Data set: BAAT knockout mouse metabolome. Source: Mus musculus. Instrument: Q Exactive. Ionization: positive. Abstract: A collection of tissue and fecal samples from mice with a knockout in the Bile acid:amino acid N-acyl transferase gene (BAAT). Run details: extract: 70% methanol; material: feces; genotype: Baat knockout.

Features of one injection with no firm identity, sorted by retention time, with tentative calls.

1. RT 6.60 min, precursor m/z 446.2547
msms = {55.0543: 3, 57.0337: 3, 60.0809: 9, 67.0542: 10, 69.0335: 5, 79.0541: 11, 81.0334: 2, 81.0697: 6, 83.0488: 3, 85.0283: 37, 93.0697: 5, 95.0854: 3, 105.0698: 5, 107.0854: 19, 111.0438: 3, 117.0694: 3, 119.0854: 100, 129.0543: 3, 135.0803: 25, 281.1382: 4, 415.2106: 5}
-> Low-mass fragments fit 135.0803 C9H11O+, 119.0854 C9H11+, 107.0854 C8H11+, 105.0698 C8H9+, 93.0697 C7H9+, 85.0283 C4H5O2+, 81.0697 C6H9+, 79.0541 C6H7+, 69.0335 C4H5O+, 67.0542 C5H7+, 60.0809 C3H10N+. Commonly read as 85.0283 (the acylcarnitine marker), though other structures fit. Ranked ion formulas (unconfirmed): C22H40NO6S+, score 0.08. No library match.

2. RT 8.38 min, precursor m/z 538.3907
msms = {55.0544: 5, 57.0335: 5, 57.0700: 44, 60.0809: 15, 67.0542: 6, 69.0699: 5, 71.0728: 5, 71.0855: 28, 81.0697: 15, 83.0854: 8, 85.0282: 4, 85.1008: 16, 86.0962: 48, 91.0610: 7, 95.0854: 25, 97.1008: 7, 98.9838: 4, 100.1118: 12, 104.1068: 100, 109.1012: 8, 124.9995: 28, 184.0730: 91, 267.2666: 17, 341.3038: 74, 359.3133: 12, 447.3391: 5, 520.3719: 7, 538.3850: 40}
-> Low-mass fragments fit 109.1012 C8H13+, 104.1068 C5H14NO+, 100.1118 C6H14N+, 97.1008 C7H13+, 95.0854 C7H11+, 86.0962 C5H12N+, 85.1008 C6H13+, 83.0854 C6H11+, 81.0697 C6H9+, 71.0855 C5H11+, 67.0542 C5H7+, 60.0809 C3H10N+, 57.0700 C4H9+, 57.0335 C3H5O+, 55.0544 C4H7+. Commonly read as 104.1068 (choline), though other structures fit. No formula scored well. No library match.

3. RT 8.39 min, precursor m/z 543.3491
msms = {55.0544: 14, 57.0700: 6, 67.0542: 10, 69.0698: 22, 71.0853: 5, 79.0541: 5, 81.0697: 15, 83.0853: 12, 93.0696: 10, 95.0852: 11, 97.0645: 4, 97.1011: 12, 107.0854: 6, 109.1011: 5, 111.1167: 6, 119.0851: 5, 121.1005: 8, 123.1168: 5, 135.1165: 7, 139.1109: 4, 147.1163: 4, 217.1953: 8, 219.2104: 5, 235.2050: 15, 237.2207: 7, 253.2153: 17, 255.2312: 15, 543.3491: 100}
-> Low-mass fragments fit 147.1163 C11H15+, 135.1165 C10H15+, 123.1168 C9H15+, 121.1005 C9H13+, 119.0851 C9H11+, 111.1167 C8H15+, 109.1011 C8H13+, 107.0854 C8H11+, 97.1011 C7H13+, 97.0645 C6H9O+, 95.0852 C7H11+, 93.0696 C7H9+, 83.0853 C6H11+, 81.0697 C6H9+, 79.0541 C6H7+, 71.0853 C5H11+, 69.0698 C5H9+, 67.0542 C5H7+, 57.0700 C4H9+, 55.0544 C4H7+. Ranked ion formulas (unconfirmed): C33H51O4S+, score 0.44; C27H52NaO9+, score 0.10. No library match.
